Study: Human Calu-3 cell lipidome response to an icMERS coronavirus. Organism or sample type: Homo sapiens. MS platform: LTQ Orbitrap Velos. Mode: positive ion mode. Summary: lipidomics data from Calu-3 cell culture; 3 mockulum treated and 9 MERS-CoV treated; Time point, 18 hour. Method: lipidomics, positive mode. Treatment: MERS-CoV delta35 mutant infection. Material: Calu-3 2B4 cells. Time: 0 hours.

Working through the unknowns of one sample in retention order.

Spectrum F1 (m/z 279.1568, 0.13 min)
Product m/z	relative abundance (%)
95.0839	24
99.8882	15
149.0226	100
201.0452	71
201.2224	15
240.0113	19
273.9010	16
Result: Likely formula C16H22O4 ([M+H]+, ion C16H23O4+).

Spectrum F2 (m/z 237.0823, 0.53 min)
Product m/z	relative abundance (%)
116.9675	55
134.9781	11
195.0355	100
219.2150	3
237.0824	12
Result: Probably not a sample metabolite as such: calcium adduct ion, CaC8H21O3S+. Confidence 0.93.

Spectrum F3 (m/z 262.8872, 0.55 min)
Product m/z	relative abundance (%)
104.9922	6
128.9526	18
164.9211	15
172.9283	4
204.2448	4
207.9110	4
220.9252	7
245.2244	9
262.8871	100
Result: Likely inorganic or metal-containing ion. Confidence 0.80.

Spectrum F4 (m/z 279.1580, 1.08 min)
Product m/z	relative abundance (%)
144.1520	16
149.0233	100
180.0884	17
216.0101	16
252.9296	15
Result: Likely formula C16H22O4 ([M+H]+, ion C16H23O4+). Likely class: Benzene and substituted derivatives. Confidence 0.73.
Possible structures for C16H22O4 [M+H]+ (probability): Octyl hydrogen phthalate, CCCCCCCCOC(=O)c1ccccc1C(=O)O: 26%; Diisobutyl phthalate, CC(C)COC(=O)c1ccccc1C(=O)OCC(C)C: 4%; Dibutyl phthalate, CCCCOC(=O)c1ccccc1C(=O)OCCCC: 4%; something else: 66%
Peak assignments: 149.0233 C8H5O3+

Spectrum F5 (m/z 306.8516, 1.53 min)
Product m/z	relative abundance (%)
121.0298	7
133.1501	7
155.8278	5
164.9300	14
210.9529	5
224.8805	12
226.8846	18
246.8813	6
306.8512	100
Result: Likely inorganic or metal-containing ion. Confidence 0.65.

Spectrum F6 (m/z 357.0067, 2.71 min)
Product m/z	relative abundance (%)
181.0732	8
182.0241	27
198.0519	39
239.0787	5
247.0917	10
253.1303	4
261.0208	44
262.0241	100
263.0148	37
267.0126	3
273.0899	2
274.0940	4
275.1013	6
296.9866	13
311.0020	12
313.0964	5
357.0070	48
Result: Neutral losses: CH2O2 to 311.0020, C2H4O2 to 296.9866.

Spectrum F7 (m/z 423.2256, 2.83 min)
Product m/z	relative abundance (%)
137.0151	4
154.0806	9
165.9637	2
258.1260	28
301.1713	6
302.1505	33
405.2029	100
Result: The ion is C25H31N2O4+. This scan alone may not settle the call. Much of the strong signal is not assigned to this ion.

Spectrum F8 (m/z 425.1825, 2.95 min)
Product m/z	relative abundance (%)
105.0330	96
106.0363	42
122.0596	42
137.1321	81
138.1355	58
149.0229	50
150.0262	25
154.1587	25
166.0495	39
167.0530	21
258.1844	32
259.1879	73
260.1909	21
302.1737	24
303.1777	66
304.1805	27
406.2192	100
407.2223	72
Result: Fragments with one fitting formula: 154.1587 C10H20N+, 137.1321 C10H17+, 122.0596 C7H8NO+.

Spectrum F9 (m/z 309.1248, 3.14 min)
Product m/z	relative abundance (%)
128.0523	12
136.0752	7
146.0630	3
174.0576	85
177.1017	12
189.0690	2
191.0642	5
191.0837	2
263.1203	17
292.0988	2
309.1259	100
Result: [M+H]+ of C15H20N2O3S, probably benzylpenilloic acid, CC1(C)SC(CNC(=O)Cc2ccccc2)NC1C(=O)O. Likely class: Carboxylic acids and derivatives. Confidence 0.78.
Possible structures for C15H20N2O3S [M+H]+ (probability): benzylpenilloic acid, CC1(C)SC(CNC(=O)Cc2ccccc2)NC1C(=O)O: 78%; something else: 22%
Peak assignments: 128.0523 C6H10NS+; 136.0752 C8H10NO+ (piece *NC(=O)Cc1ccccc1); 174.0576 C7H12NO2S+ (piece *CC1NC(C(=O)O)C(C)(C)S1); 177.1017 C10H13N2O+; 263.1203 C14H19N2OS+; 309.1259 precursor

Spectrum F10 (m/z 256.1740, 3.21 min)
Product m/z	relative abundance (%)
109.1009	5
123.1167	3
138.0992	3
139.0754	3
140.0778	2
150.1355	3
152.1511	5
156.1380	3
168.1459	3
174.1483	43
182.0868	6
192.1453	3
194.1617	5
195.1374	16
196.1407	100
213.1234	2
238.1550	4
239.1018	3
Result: Best ion formula, uncertain: C10H26NO6+. Another ion of the same compound would help confirm this.

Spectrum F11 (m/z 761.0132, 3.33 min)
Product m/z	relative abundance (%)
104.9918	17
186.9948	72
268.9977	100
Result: Probably not a sample metabolite as such: salt cluster ion, C18H27O18Na10+. Confidence 0.85.

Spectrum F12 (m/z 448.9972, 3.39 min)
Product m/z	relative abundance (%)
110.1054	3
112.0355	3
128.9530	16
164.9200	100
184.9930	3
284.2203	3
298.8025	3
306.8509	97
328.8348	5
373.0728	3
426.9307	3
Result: Likely inorganic or metal-containing ion. Confidence 0.65.

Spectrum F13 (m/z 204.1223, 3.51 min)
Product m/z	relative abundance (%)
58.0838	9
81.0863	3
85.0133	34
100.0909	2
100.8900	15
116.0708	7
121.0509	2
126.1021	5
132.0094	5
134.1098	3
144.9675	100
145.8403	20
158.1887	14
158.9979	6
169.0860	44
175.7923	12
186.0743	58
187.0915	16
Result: Neutral losses: H2O + NH3 to 169.0860. Fragments with one fitting formula: 116.0708 C5H10NO2+.

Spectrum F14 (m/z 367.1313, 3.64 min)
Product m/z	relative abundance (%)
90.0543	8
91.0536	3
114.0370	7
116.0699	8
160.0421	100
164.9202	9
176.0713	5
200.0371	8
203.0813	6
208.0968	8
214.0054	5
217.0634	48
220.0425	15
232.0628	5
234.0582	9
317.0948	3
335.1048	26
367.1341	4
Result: [M+H]+ of C17H22N2O5S, probably COC(=O)C(NC(=O)Cc1ccccc1)C1NC(C(=O)O)C(C)(C)S1. Likely class: Carboxylic acids and derivatives. Confidence 0.72.
Possible structures for C17H22N2O5S [M+H]+ (probability): COC(=O)C(NC(=O)Cc1ccccc1)C1NC(C(=O)O)C(C)(C)S1: 72%; something else: 28%
Peak assignments: 90.0543 C3H8NO2+; 114.0370 C5H8NS+; 116.0699 C5H10NO2+; 160.0421 C6H10NO2S+ (piece *C1NC(C(=O)O)C(C)(C)S1); 200.0371 C8H10NO3S+; 203.0813 C11H11N2O2+; 208.0968 C11H14NO3+ (piece *C(NC(=O)Cc1ccccc1)C(=O)OC); 220.0425 C11H10NO2S+; 232.0628 C9H14NO4S+ (piece *C(C(=O)OC)C1NC(C(=O)O)C(C)(C)S1); 234.0582 C12H12NO2S+; 335.1048 C16H19N2O4S+; 367.1341 precursor

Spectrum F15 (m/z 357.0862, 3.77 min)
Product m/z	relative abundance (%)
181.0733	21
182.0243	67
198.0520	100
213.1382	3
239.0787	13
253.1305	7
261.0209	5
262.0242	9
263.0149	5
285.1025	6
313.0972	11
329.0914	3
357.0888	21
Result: [M+Na]+ of C16H18N2O4S; probably Penicillin G, CC1(C)SC2C(NC(=O)Cc3ccccc3)C(=O)N2C1C(=O)O or a near isomer. Confidence 0.89.
Possible structures for C16H18N2O4S [M+Na]+ (probability): Penicillin G, CC1(C)SC2C(NC(=O)Cc3ccccc3)C(=O)N2C1C(=O)O: 89%; something else: 11%
Peak assignments: 181.0733 C10H10N2Na+; 182.0243 C6H9NNaO2S+; 198.0520 C10H9NNaO2+; 239.0787 C12H12N2NaO2+; 253.1305 C14H18N2NaO+; 261.0209 C13H9O4S+; 285.1025 C14H18N2NaOS+; 313.0972 C15H18N2NaO2S+; 357.0888 precursor

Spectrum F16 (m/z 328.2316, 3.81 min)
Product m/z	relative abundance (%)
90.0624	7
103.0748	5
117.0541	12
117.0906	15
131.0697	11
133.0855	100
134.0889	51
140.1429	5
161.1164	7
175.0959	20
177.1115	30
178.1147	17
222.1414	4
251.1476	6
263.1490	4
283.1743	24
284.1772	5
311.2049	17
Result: Best ion formula, uncertain: C14H34NO7+. Confidence 0.58.
Possible structures for C14H30O7 [M+NH4]+ (probability): CCOCCOCCOCCOCCOCCOCCO: 45%; something else: 55%
Peak assignments: 103.0748 C5H11O2+; 117.0541 C5H9O3+; 117.0906 C6H13O2+; 131.0697 C6H11O3+; 133.0855 C6H13O3+; 161.1164 C8H17O3+; 175.0959 C8H15O4+; 177.1115 C8H17O4+; 251.1476 C11H23O6+; 283.1743 C12H27O7+; 311.2049 C14H31O7+

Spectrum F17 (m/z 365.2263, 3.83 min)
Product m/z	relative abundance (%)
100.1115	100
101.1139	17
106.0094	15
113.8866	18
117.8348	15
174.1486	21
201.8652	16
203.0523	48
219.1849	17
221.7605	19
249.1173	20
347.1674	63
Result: Fragments with one fitting formula: 174.1486 C9H20NO2+, 100.1115 C6H14N+.

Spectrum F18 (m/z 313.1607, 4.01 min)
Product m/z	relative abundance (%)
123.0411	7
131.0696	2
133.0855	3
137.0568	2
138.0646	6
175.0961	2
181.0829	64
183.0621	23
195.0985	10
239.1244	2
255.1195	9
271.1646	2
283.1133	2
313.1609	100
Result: Likely formula C14H26O6 ([M+Na]+, ion C14H26NaO6+). Confidence 0.87.
Peak assignments: 123.0411 C5H8NaO2+; 133.0855 C6H13O3+; 181.0829 C8H14NaO3+; 183.0621 C7H12NaO4+; 195.0985 C9H16NaO3+; 255.1195 C11H20NaO5+; 313.1609 precursor

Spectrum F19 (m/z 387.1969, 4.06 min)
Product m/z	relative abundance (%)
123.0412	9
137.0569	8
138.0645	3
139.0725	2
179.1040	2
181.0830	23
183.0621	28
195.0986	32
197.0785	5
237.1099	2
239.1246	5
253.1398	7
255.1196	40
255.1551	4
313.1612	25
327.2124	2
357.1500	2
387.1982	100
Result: Likely formula C17H32O8 ([M+Na]+, ion C17H32NaO8+). Confidence 0.86.
Peak assignments: 123.0412 C5H8NaO2+; 137.0569 C6H10NaO2+; 139.0725 C6H12NaO2+; 179.1040 C9H16NaO2+; 181.0830 C8H14NaO3+; 183.0621 C7H12NaO4+; 195.0986 C9H16NaO3+; 197.0785 C8H14NaO4+; 237.1099 C11H18NaO4+; 239.1246 C11H20NaO4+; 253.1398 C12H22NaO4+; 255.1196 C11H20NaO5+; 255.1551 C12H24NaO4+; 313.1612 C14H26NaO6+; 357.1500 C15H26NaO8+; 387.1982 precursor

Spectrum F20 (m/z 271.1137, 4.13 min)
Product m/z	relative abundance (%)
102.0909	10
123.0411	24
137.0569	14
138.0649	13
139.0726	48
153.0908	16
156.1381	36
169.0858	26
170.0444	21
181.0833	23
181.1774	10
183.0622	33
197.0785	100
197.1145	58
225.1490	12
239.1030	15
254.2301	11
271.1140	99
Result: Best ion formula, uncertain: C11H20NaO6+. The call may need more than this one scan. Confidence 0.62.
Peak assignments: 123.0411 C5H8NaO2+; 137.0569 C6H10NaO2+; 139.0726 C6H12NaO2+; 153.0908 C9H13O2+; 169.0858 C9H13O3+; 181.0833 C8H14NaO3+; 183.0622 C7H12NaO4+; 197.0785 C8H14NaO4+; 197.1145 C9H18NaO3+; 271.1140 precursor

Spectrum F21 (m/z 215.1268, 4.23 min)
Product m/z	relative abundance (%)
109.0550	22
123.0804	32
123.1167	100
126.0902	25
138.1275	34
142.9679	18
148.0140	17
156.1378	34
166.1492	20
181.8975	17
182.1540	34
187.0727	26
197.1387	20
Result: Fragments with one fitting formula: 138.1275 C9H16N+, 123.1167 C9H15+, 123.0804 C8H11O+.

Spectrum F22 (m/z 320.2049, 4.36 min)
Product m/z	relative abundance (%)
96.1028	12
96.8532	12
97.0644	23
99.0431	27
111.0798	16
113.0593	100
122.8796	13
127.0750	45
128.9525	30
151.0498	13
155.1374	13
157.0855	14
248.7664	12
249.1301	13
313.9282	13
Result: Best ion formula, uncertain: C15H30NO6+. Confidence 0.55.
Peak assignments: 97.0644 C6H9O+; 99.0431 C5H7O2+; 111.0798 C7H11O+; 113.0593 C6H9O2+; 127.0750 C7H11O2+; 157.0855 C8H13O3+

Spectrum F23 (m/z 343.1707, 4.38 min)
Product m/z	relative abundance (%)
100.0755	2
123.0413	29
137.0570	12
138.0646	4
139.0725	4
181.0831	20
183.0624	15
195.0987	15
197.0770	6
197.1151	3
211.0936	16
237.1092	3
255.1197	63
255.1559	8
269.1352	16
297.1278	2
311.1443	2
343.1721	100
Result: Ranked ion formulas (unconfirmed): C15H28NaO7+, score 0.14.

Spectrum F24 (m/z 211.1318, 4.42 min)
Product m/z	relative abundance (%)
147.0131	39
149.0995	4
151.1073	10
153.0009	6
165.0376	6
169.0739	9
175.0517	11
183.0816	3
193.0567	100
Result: The ion is C12H19O3+. This scan alone may not settle the call. Much of the strong signal is not assigned to this ion.

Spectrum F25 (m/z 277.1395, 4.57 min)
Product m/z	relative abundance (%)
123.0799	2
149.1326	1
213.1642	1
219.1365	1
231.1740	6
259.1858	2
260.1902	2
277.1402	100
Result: Best ion formula, uncertain: C14H22NaO4+. This scan alone may not settle the call.
